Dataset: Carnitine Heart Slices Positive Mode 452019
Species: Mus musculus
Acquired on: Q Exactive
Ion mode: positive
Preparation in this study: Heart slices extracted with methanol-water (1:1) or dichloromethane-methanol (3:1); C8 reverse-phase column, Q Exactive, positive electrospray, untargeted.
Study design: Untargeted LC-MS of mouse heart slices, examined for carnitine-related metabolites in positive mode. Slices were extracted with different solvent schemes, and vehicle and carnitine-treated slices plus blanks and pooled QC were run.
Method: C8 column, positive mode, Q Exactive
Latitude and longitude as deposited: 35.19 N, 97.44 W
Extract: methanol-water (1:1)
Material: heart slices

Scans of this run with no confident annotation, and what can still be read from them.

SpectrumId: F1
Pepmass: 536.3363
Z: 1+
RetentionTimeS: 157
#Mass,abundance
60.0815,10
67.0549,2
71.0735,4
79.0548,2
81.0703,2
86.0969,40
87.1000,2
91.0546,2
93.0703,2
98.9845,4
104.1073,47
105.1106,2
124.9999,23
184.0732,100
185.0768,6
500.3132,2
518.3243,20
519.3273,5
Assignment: Tentatively the lipid LPC 18:2;O (C26H50NO8P, [M+H]+).
Peaks:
  m/z 518.3243 C26H49NO7P+ (loss of H2O)
  m/z 184.0732 C5H15NO4P+
  m/z 124.9999 C2H6O4P+
  m/z 104.1073 C5H14NO+
  m/z 86.0969 C5H12N+
  m/z 60.0815 C3H10N+

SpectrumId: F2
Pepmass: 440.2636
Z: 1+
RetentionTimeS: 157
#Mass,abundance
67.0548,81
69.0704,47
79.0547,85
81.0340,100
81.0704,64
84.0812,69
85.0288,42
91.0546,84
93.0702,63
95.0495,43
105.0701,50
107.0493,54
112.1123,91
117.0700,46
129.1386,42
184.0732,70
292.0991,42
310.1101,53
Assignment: Formula candidates: C23H38NO7+ (score 0.55, explains 87%). Assuming C23H38NO7+: fragments: 117.0700 C9H9+, 107.0493 C7H7O+, 105.0701 C8H9+, 95.0495 C6H7O+, 93.0702 C7H9+, 91.0546 C7H7+, 85.0288 C4H5O2+, 81.0704 C6H9+, 81.0340 C5H5O+, 79.0547 C6H7+, 69.0704 C5H9+, 67.0548 C5H7+.

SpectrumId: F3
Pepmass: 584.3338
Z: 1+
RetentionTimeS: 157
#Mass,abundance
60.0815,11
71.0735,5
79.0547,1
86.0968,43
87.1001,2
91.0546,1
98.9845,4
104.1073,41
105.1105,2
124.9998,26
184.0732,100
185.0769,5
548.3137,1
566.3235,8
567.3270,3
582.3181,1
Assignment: Tentatively the lipid LPC 22:6;O (C30H50NO8P, [M+H]+).
Peaks:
  m/z 566.3235 C30H49NO7P+ (loss of H2O)
  m/z 184.0732 C5H15NO4P+
  m/z 124.9998 C2H6O4P+
  m/z 104.1073 C5H14NO+
  m/z 86.0968 C5H12N+
  m/z 60.0815 C3H10N+

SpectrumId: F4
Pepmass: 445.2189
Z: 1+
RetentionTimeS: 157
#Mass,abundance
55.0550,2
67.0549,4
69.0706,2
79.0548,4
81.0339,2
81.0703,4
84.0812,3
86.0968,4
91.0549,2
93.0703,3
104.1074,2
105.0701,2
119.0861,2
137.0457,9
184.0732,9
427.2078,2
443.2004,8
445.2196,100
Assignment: Low-mass fragments fit 119.0861 C9H11+, 105.0701 C8H9+, 104.1074 C5H14NO+, 93.0703 C7H9+, 91.0549 C7H7+, 86.0968 C5H12N+, 84.0812 C5H10N+, 81.0703 C6H9+, 81.0339 C5H5O+, 79.0548 C6H7+, 69.0706 C5H9+, 67.0549 C5H7+, 55.0550 C4H7+.

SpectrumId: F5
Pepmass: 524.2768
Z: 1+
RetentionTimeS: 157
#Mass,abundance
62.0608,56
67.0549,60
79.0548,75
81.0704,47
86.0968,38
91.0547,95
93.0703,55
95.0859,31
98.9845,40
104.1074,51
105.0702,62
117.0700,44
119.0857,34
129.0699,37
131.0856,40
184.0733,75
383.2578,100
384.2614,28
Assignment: Neutral losses: C2H8NO4P to 383.2578. Formula candidates: C27H43NO7P+ (score 0.69, explains 96%). If right, neutral C27H42NO7P, [M+H]+. Assuming C27H43NO7P+: fragment formulas: 184.0733 C5H15NO4P+, 131.0856 C10H11+, 129.0699 C10H9+, 119.0857 C9H11+, 117.0700 C9H9+, 105.0702 C8H9+, 104.1074 C5H14NO+, 98.9845 H4O4P+, 95.0859 C7H11+, 93.0703 C7H9+, 91.0547 C7H7+, 86.0968 C5H12N+, 81.0704 C6H9+, 79.0548 C6H7+, 67.0549 C5H7+, 62.0608 C2H8NO+.

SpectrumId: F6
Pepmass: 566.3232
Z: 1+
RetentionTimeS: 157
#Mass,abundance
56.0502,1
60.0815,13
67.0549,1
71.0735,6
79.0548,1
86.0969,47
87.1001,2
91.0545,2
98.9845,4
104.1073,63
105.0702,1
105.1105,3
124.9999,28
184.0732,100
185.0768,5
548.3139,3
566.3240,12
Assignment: Tentatively the lipid PC 22:5 (C30H50NO8P, [M+H-H2O]+).
Peaks:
  m/z 566.3240 precursor
  m/z 184.0732 C5H15NO4P+
  m/z 124.9999 C2H6O4P+
  m/z 104.1073 C5H14NO+
  m/z 86.0969 C5H12N+
  m/z 60.0815 C3H10N+

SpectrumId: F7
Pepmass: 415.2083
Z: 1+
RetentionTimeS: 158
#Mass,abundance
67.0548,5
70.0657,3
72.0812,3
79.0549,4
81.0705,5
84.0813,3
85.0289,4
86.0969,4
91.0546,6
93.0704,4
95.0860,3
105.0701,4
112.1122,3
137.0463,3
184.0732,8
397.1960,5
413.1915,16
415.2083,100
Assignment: Low-mass fragments fit 112.1122 C7H14N+, 105.0701 C8H9+, 95.0860 C7H11+, 93.0704 C7H9+, 91.0546 C7H7+, 86.0969 C5H12N+, 85.0289 C4H5O2+, 84.0813 C5H10N+, 81.0705 C6H9+, 79.0549 C6H7+, 72.0812 C4H10N+, 70.0657 C4H8N+, 67.0548 C5H7+. Formula candidates: C19H31N2O8+ (score 0.25, explains 92%).

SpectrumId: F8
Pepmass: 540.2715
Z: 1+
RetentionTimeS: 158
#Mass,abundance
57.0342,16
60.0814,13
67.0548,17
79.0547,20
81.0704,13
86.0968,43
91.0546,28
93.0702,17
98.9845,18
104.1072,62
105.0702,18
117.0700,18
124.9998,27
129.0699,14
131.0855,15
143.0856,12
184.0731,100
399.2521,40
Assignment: Formula candidates: C27H43NO8P+ (score 0.72, explains 100%). If right, neutral C27H42NO8P, [M+H]+. Assuming C27H43NO8P+: main product ions: 184.0731 C5H15NO4P+, 143.0856 C11H11+, 131.0855 C10H11+, 129.0699 C10H9+, 124.9998 C2H6O4P+, 117.0700 C9H9+, 105.0702 C8H9+, 104.1072 C5H14NO+, 98.9845 H4O4P+, 93.0702 C7H9+, 91.0546 C7H7+, 86.0968 C5H12N+, 81.0704 C6H9+, 79.0547 C6H7+, 67.0548 C5H7+, 60.0814 C3H10N+, 57.0342 C3H5O+.

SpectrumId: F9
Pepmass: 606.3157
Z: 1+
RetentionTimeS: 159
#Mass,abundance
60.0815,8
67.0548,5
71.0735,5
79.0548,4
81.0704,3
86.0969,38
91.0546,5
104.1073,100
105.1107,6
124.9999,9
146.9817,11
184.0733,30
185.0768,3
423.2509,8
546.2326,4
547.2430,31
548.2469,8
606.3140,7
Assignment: Tentatively the lipid PC 22:5 (C30H50NO8P, [M+Na]+).
Peaks:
  m/z 606.3140 precursor
  m/z 547.2430 C27H41NaO8P+ (loss of C3H9N)
  m/z 146.9817 C2H5NaO4P+
  m/z 104.1073 C5H14NO+
  m/z 91.0546 C7H7+
  m/z 86.0969 C5H12N+
  m/z 79.0548 C6H7+
  m/z 67.0548 C5H7+
  m/z 60.0815 C3H10N+

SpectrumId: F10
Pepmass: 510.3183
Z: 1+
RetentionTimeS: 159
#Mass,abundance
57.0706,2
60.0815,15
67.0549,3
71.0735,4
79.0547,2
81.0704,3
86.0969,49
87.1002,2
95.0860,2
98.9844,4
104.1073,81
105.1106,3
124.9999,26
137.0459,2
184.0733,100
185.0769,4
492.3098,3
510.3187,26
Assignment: Tentatively the lipid LPC 16:1;O (C24H48NO8P, [M+H]+).
Peaks:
  m/z 510.3187 precursor
  m/z 184.0733 C5H15NO4P+
  m/z 124.9999 C2H6O4P+
  m/z 104.1073 C5H14NO+
  m/z 86.0969 C5H12N+
  m/z 60.0815 C3H10N+

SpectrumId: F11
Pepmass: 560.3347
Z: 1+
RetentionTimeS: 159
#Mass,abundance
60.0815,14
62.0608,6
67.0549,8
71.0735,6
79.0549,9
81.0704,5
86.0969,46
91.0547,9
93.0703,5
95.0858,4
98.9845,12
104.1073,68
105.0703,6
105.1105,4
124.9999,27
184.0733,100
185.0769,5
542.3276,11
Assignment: Ion C28H51NO8P+, likely [M+H]+ of C28H50NO8P; structure open. Class: Glycerophospholipids.
Peaks:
  m/z 542.3276 C28H49NO7P+ (loss of H2O)
  m/z 184.0733 C5H15NO4P+
  m/z 124.9999 C2H6O4P+
  m/z 105.0703 C8H9+
  m/z 104.1073 C5H14NO+
  m/z 98.9845 H4O4P+
  m/z 95.0858 C7H11+
  m/z 93.0703 C7H9+
  m/z 91.0547 C7H7+
  m/z 86.0969 C5H12N+
  m/z 81.0704 C6H9+
  m/z 79.0549 C6H7+
  m/z 67.0549 C5H7+
  m/z 62.0608 C2H8NO+
  m/z 60.0815 C3H10N+

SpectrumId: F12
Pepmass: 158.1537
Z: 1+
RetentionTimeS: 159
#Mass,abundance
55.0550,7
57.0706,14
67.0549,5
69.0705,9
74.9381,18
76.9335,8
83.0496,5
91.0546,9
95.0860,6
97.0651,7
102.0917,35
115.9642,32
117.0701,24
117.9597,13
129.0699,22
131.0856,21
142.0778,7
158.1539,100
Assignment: Ion C9H20NO+, likely [M+H]+ of C9H19NO; structure open.

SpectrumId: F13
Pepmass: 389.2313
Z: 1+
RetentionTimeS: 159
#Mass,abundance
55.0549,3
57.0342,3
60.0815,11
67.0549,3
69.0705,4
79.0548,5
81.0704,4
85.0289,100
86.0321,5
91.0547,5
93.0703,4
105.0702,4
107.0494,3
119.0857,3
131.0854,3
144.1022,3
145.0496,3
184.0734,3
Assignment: Best ion formula, uncertain: C23H33O5+.
Peaks:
  m/z 91.0547 C7H7+
  m/z 85.0289 C4H5O2+
  m/z 81.0704 C6H9+
  m/z 79.0548 C6H7+

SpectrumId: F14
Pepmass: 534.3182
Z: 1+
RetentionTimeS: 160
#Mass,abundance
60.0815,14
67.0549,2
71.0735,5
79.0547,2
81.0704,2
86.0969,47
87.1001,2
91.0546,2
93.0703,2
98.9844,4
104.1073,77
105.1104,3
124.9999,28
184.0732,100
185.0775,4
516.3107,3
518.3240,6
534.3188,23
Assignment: Likely the lipid PC 18:2 (C26H48NO8P, [M+H]+).
Peaks:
  m/z 534.3188 precursor
  m/z 184.0732 C5H15NO4P+
  m/z 124.9999 C2H6O4P+
  m/z 104.1073 C5H14NO+
  m/z 98.9844 H4O4P+
  m/z 86.0969 C5H12N+
  m/z 60.0815 C3H10N+

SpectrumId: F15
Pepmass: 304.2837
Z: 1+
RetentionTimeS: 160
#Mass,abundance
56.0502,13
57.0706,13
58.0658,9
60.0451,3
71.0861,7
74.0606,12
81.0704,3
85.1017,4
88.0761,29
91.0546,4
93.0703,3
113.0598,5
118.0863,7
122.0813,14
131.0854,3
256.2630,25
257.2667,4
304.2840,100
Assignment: Ion C17H38NO3+, likely [M+H]+ of C17H37NO3; structure open.
Peaks:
  m/z 304.2840 precursor
  m/z 256.2630 C16H34NO+ (loss of CH4O2)
  m/z 122.0813 C4H12NO3+
  m/z 118.0863 C5H12NO2+
  m/z 113.0598 C6H9O2+
  m/z 93.0703 C7H9+
  m/z 91.0546 C7H7+
  m/z 88.0761 C4H10NO+
  m/z 85.1017 C6H13+
  m/z 81.0704 C6H9+
  m/z 74.0606 C3H8NO+
  m/z 71.0861 C5H11+
  m/z 60.0451 C2H6NO+
  m/z 58.0658 C3H8N+
  m/z 57.0706 C4H9+
  m/z 56.0502 C3H6N+
Ranked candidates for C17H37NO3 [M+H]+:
  N,N-bis(2-hydroxyethyl)tridecan-1-amine oxide, CCCCCCCCCCCCC[N+]([O-])(CCO)CCO 0.53
  other 0.47

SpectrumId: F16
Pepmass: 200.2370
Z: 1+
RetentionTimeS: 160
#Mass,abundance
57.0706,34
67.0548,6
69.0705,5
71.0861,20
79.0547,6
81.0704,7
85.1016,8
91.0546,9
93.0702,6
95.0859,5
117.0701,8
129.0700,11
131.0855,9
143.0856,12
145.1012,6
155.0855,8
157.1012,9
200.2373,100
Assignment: Ion formula C13H30N+; adduct and structure open.

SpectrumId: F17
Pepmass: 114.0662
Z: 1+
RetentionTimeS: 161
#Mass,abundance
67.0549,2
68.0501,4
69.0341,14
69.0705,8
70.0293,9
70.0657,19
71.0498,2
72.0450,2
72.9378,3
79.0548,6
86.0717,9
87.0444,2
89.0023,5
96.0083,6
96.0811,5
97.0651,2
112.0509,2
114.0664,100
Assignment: Ion C4H8N3O+, likely [M+H]+ of C4H7N3O; structure open.

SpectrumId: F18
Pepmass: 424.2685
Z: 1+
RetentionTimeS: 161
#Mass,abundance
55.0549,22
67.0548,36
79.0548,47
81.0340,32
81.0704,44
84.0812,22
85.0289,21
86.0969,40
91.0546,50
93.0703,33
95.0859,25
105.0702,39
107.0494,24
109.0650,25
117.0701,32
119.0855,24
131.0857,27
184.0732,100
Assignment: Formula candidates: C23H38NO6+ (score 0.85, explains 100%). Assuming C23H38NO6+: main product ions: 131.0857 C10H11+, 119.0855 C9H11+, 117.0701 C9H9+, 109.0650 C7H9O+, 107.0494 C7H7O+, 105.0702 C8H9+, 95.0859 C7H11+, 93.0703 C7H9+, 91.0546 C7H7+, 85.0289 C4H5O2+, 81.0704 C6H9+, 81.0340 C5H5O+, 79.0548 C6H7+, 67.0548 C5H7+, 55.0549 C4H7+.

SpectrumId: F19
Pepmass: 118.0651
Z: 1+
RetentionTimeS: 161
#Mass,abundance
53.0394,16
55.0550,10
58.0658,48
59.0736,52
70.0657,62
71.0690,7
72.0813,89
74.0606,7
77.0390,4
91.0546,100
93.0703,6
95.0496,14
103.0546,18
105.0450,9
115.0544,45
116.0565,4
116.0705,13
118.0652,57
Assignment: Ion formula C8H8N+; adduct and structure open.

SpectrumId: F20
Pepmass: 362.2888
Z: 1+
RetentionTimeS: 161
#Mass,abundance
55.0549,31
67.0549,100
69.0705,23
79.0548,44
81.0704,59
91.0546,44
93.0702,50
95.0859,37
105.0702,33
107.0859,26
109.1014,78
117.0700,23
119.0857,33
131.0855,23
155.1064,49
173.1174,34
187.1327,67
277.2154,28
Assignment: Ion C19H40NO5+, likely [M+NH4]+ of C19H36O5; structure open. Class: Fatty Acyls.
Peaks:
  m/z 187.1327 C10H19O3+
  m/z 173.1174 C9H17O3+
  m/z 155.1064 C9H15O2+
  m/z 131.0855 C10H11+
  m/z 119.0857 C9H11+
  m/z 117.0700 C9H9+
  m/z 109.1014 C8H13+
  m/z 107.0859 C8H11+
  m/z 105.0702 C8H9+
  m/z 95.0859 C7H11+
  m/z 93.0702 C7H9+
  m/z 91.0546 C7H7+
  m/z 81.0704 C6H9+
  m/z 79.0548 C6H7+
  m/z 69.0705 C5H9+
  m/z 67.0549 C5H7+
  m/z 55.0549 C4H7+

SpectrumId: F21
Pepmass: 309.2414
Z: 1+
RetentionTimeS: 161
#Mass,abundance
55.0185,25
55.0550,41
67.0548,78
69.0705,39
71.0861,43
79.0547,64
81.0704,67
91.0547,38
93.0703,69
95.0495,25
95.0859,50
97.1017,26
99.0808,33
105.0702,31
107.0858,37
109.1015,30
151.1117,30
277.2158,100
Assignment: Neutral losses: CH4O to 277.2158. Low-mass fragments fit 109.1015 C8H13+, 107.0858 C8H11+, 105.0702 C8H9+, 99.0808 C6H11O+, 97.1017 C7H13+, 95.0859 C7H11+, 95.0495 C6H7O+, 93.0703 C7H9+, 91.0547 C7H7+, 81.0704 C6H9+, 79.0547 C6H7+, 71.0861 C5H11+, 69.0705 C5H9+, 67.0548 C5H7+, 55.0550 C4H7+, 55.0185 C3H3O+.

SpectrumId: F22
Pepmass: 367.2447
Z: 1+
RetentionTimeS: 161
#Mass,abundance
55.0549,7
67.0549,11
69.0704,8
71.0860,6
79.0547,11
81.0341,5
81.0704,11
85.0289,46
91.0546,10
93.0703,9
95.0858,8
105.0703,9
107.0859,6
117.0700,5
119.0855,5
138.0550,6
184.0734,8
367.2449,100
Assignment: Best ion formula, uncertain: C19H36NaO5+.
Peaks:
  m/z 367.2449 precursor
  m/z 119.0855 C9H11+
  m/z 117.0700 C9H9+
  m/z 107.0859 C8H11+
  m/z 105.0703 C8H9+
  m/z 95.0858 C7H11+
  m/z 93.0703 C7H9+
  m/z 91.0546 C7H7+
  m/z 85.0289 C4H5O2+
  m/z 81.0704 C6H9+
  m/z 81.0341 C5H5O+
  m/z 79.0547 C6H7+
  m/z 71.0860 C5H11+
  m/z 69.0704 C5H9+
  m/z 67.0549 C5H7+
  m/z 55.0549 C4H7+

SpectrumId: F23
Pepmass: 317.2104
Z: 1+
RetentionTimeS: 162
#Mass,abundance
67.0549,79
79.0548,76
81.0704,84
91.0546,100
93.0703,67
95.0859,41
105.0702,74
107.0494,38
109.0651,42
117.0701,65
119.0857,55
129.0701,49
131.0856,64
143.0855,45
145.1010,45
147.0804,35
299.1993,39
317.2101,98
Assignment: Low-mass fragments fit 145.1010 C11H13+, 143.0855 C11H11+, 131.0856 C10H11+, 129.0701 C10H9+, 119.0857 C9H11+, 117.0701 C9H9+, 105.0702 C8H9+, 95.0859 C7H11+, 93.0703 C7H9+, 91.0546 C7H7+, 81.0704 C6H9+, 79.0548 C6H7+, 67.0549 C5H7+.

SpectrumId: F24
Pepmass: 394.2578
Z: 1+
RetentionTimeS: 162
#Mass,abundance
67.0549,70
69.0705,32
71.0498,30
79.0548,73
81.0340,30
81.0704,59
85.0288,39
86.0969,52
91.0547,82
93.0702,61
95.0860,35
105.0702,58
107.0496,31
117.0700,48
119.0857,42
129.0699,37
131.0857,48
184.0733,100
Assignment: Formula candidates: C22H36NO5+ (score 0.88, explains 100%). Assuming C22H36NO5+: assigned ions: 131.0857 C10H11+, 129.0699 C10H9+, 119.0857 C9H11+, 117.0700 C9H9+, 107.0496 C7H7O+, 105.0702 C8H9+, 95.0860 C7H11+, 93.0702 C7H9+, 91.0547 C7H7+, 85.0288 C4H5O2+, 81.0704 C6H9+, 81.0340 C5H5O+, 79.0548 C6H7+, 71.0498 C4H7O+, 69.0705 C5H9+, 67.0549 C5H7+.

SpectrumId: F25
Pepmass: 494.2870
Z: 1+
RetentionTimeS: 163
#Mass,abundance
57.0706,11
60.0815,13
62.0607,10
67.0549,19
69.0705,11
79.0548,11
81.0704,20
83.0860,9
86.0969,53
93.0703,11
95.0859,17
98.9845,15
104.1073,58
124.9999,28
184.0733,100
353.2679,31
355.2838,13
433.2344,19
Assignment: Best ion formula, uncertain: C23H45NO8P+. Class: Glycerophospholipids.
Peaks:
  m/z 433.2344 C21H38O7P+ (loss of C2H7NO)
  m/z 355.2838 C21H39O4+
  m/z 353.2679 C21H37O4+
  m/z 184.0733 C5H15NO4P+
  m/z 124.9999 C2H6O4P+
  m/z 104.1073 C5H14NO+
  m/z 98.9845 H4O4P+
  m/z 95.0859 C7H11+
  m/z 93.0703 C7H9+
  m/z 86.0969 C5H12N+
  m/z 83.0860 C6H11+
  m/z 81.0704 C6H9+
  m/z 79.0548 C6H7+
  m/z 69.0705 C5H9+
  m/z 67.0549 C5H7+
  m/z 62.0607 C2H8NO+
  m/z 60.0815 C3H10N+
  m/z 57.0706 C4H9+
